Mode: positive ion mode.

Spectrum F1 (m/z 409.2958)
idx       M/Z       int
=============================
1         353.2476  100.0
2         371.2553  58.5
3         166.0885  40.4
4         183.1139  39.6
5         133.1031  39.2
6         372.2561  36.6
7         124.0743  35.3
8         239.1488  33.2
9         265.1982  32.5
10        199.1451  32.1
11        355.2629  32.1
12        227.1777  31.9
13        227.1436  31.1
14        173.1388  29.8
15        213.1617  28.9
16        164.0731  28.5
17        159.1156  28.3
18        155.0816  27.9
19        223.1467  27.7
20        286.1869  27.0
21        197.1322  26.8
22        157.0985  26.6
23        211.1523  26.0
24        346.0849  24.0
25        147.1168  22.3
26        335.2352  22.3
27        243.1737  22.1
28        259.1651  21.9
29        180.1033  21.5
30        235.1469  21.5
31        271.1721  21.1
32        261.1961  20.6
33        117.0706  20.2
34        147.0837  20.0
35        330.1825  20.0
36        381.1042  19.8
Tentative composition C24H41O5+. Much of the strong signal is not assigned to this ion. Observed at 389 s.

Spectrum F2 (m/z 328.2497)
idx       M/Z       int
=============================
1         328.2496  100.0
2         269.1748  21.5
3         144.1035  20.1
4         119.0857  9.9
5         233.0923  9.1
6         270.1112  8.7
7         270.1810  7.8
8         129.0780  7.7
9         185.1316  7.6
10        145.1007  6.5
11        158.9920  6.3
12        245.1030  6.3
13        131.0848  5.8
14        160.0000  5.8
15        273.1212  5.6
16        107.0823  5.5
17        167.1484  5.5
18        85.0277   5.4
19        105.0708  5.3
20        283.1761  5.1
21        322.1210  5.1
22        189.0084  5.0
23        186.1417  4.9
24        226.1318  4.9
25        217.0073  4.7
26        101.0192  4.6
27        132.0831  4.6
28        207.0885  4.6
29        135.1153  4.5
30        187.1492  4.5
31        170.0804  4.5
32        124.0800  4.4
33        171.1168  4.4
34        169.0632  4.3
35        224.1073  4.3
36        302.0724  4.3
Precursor loses C3H9N to 269.1748. By mass alone: 119.0857 C9H11+, 105.0708 C8H9+, 85.0277 C4H5O2+. Observed at 391 s.

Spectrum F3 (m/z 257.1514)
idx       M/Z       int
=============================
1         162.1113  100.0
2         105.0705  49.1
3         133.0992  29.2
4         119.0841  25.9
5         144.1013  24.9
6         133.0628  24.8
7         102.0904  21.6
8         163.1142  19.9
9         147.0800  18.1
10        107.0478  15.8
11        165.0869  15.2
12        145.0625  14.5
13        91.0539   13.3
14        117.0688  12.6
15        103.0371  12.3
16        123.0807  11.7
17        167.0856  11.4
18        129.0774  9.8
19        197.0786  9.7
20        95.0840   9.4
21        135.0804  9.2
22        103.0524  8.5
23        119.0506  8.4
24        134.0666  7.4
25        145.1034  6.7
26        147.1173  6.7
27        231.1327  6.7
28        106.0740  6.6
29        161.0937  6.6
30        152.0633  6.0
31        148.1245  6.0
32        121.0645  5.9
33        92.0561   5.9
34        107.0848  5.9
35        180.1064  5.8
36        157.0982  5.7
By mass alone: 147.1173 C11H15+, 123.0807 C8H11O+, 107.0848 C8H11+, 105.0705 C8H9+, 91.0539 C7H7+. Observed at 370 s.

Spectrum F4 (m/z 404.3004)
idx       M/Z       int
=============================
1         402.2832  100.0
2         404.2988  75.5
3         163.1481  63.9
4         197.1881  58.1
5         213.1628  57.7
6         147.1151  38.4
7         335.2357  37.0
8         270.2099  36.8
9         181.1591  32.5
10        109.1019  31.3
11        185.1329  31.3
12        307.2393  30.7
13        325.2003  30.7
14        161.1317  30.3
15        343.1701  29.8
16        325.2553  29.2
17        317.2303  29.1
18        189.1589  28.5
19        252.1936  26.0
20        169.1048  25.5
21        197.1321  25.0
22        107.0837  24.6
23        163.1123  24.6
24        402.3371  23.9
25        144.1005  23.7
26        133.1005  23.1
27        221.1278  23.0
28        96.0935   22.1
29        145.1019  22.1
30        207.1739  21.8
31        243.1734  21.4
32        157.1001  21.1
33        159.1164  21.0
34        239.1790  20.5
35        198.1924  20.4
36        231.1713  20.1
By mass alone: 163.1481 C12H19+, 163.1123 C11H15O+, 161.1317 C12H17+, 159.1164 C12H15+, 157.1001 C12H13+, 145.1019 C11H13+, 133.1005 C10H13+, 109.1019 C8H13+. Observed at 354 s.

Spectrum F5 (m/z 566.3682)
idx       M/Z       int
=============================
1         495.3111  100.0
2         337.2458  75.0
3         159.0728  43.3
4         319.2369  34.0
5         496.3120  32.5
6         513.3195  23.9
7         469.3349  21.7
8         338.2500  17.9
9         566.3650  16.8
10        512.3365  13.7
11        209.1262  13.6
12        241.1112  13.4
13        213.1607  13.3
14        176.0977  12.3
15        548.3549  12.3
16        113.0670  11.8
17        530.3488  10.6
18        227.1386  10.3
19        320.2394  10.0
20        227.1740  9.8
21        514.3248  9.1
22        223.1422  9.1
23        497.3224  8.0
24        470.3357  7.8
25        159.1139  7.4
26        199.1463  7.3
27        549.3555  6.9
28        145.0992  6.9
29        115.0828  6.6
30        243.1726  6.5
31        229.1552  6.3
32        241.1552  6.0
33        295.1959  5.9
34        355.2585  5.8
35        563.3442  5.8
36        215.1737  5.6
Precursor loses H2O to 548.3549, 2 H2O to 530.3488, 3 H2O to 512.3365. Observed at 365 s.

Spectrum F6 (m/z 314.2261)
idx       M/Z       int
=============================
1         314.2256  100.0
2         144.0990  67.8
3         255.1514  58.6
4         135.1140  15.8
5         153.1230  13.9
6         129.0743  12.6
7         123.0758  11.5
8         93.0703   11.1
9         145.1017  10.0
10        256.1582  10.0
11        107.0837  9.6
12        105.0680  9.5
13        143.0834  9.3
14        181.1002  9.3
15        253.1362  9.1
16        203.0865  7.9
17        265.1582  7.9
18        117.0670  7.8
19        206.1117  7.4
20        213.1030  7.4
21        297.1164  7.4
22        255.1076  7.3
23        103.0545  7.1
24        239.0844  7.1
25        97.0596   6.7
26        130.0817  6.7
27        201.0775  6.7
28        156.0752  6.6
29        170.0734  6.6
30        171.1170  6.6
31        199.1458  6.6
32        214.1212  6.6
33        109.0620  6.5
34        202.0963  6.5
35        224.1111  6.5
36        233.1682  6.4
Precursor loses C3H9N to 255.1514. By mass alone: 103.0545 C8H7+, 93.0703 C7H9+. Observed at 365 s.

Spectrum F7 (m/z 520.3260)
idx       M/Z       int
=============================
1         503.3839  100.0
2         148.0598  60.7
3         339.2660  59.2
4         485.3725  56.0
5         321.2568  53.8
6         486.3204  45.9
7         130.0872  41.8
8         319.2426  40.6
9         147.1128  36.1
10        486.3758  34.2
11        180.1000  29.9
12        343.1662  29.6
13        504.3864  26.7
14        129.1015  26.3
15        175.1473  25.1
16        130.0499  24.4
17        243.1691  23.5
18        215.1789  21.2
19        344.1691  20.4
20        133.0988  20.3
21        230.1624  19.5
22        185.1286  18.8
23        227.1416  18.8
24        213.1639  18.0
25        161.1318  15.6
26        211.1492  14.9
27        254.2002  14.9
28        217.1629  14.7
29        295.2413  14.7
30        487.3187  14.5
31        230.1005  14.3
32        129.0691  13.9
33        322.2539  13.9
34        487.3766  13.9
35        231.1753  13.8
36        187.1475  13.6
Tentative composition C29H46NO7+. A better scan would help confirm this. Observed at 381 s.

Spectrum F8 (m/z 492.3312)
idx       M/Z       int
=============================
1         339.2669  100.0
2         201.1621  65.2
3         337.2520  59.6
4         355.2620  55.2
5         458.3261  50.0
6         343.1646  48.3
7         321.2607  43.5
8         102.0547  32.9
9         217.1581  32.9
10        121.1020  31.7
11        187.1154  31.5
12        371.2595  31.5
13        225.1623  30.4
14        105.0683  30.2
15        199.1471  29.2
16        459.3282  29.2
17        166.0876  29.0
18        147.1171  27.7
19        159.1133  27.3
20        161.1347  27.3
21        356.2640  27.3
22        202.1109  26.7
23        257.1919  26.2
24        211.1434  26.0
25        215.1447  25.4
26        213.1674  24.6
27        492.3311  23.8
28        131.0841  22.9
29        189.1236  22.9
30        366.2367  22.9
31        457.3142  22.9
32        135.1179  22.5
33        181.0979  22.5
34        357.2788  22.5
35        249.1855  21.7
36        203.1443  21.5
Composition C28H46NO6+; not identified further. Observed at 381 s.

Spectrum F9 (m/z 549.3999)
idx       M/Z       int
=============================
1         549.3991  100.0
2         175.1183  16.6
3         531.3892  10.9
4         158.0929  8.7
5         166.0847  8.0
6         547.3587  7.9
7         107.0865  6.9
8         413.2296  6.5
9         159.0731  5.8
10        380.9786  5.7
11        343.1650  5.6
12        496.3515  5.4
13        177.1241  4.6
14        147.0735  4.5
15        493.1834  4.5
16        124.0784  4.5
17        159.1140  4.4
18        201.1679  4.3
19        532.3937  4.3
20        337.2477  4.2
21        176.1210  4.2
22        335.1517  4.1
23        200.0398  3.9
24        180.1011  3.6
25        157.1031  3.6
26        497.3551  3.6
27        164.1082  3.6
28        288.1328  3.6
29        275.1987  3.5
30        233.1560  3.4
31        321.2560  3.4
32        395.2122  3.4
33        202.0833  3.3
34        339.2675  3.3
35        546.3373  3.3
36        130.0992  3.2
Tentative composition C30H53N4O5+. Observed at 383 s.

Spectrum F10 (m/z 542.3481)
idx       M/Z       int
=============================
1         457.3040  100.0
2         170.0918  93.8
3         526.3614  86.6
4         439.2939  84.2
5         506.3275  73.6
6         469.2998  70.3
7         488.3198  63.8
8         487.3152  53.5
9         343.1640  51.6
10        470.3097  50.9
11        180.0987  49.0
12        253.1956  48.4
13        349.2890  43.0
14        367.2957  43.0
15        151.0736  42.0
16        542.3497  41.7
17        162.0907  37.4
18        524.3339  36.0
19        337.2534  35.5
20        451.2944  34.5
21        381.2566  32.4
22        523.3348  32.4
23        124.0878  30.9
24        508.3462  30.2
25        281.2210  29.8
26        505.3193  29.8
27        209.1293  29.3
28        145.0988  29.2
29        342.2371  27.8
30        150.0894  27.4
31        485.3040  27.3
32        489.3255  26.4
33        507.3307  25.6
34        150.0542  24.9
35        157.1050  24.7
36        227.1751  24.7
C29H52NO6S+; most likely C29H51NO6S as [M+H]+. No structure assigned. Likely class: Steroids and steroid derivatives. A better scan would help confirm this. Confidence 0.87. Observed at 376 s.
Peaks: 150.0542 = C8H8NO2+; 157.1050 = C9H17S+; 162.0907 = C10H12NO+; 253.1956 = C19H25+; 337.2534 = C21H37OS+; 470.3097 = C29H44NO2S+ (loss of H8O4); 488.3198 = C29H46NO3S+ (loss of 3 H2O); 505.3193 = C29H47NO4S+•; 506.3275 = C29H48NO4S+ (loss of 2 H2O); 523.3348 = C29H49NO5S+•; 542.3497 = precursor

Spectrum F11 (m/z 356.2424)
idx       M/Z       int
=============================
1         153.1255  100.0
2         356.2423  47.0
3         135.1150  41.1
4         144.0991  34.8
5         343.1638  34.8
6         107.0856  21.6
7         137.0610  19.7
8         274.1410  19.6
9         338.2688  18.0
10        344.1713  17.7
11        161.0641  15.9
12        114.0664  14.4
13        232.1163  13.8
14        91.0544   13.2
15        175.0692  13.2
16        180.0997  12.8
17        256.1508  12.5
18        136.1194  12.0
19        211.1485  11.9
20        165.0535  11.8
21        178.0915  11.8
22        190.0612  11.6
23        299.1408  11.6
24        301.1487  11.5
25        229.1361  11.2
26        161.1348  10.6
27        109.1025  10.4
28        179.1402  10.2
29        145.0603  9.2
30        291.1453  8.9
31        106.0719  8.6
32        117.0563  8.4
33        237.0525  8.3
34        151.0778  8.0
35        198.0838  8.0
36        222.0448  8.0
Tentative composition C19H34NO5+. Another ion of the same compound would help confirm this. Much of the strong signal is not assigned to this ion. Observed at 355 s.

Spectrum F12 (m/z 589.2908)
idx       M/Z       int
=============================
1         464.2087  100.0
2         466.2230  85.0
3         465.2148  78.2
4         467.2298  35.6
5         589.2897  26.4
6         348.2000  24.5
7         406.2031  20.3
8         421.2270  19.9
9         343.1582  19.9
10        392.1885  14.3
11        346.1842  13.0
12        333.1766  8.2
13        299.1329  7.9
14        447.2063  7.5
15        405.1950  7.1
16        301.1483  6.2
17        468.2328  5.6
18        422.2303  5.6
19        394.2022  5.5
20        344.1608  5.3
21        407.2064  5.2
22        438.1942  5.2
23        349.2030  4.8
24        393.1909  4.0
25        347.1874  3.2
Candidate ion formulas, none certain: C26H45N4O9S+ (100% of fragment height). Observed at 364 s.

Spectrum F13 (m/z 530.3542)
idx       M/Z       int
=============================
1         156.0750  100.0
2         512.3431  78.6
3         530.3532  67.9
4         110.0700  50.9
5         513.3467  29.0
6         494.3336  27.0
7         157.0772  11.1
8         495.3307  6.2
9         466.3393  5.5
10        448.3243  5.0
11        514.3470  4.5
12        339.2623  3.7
Tentative composition C30H48N3O5+. A better scan would help confirm this. Observed at 372 s.

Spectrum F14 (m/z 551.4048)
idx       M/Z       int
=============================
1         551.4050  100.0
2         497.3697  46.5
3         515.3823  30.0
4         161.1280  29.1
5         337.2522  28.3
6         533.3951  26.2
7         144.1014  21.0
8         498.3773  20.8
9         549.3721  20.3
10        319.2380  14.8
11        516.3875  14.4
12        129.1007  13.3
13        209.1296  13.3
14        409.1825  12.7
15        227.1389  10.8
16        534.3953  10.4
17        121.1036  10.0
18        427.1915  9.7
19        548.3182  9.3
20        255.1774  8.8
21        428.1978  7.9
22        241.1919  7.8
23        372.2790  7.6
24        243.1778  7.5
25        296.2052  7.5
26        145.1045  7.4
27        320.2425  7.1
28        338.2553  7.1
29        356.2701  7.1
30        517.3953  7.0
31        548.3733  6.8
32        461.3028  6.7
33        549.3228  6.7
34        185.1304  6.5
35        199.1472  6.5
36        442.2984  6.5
C31H55N2O6+; most likely C31H54N2O6 as [M+H]+. No structure assigned. Observed at 361 s.

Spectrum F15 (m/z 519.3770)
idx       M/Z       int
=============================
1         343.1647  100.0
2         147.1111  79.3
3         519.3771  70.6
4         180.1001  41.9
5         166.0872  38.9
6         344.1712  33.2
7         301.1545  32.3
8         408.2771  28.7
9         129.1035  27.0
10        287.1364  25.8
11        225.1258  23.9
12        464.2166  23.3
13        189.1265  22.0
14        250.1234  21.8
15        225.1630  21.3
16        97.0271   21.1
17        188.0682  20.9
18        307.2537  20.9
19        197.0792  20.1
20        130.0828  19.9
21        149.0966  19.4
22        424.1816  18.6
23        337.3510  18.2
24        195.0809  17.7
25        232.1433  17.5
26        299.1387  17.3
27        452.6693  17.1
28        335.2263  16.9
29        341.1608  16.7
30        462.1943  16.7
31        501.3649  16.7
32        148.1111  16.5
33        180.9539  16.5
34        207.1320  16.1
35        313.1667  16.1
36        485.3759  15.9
Composition C30H51N2O5+; not identified further. A better scan would help confirm this. Observed at 351 s.

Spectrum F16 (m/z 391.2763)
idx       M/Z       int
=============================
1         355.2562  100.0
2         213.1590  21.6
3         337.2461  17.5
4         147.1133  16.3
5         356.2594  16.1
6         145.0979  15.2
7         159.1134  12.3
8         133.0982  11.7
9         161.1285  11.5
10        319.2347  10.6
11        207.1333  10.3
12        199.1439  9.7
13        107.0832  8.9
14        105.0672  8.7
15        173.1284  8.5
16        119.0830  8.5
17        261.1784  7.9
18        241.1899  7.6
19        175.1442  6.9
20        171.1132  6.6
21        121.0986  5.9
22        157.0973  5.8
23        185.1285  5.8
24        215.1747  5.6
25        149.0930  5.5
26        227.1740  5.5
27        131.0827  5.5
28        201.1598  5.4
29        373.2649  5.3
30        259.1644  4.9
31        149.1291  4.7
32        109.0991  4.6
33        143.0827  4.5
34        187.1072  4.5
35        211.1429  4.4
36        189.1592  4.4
Precursor loses 2 H2O to 355.2562, 3 H2O to 337.2461. Observed at 364 s.

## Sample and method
The study covers: Homo sapiens, Rattus norvegicus
Mass spectrometer: maXis
Preparation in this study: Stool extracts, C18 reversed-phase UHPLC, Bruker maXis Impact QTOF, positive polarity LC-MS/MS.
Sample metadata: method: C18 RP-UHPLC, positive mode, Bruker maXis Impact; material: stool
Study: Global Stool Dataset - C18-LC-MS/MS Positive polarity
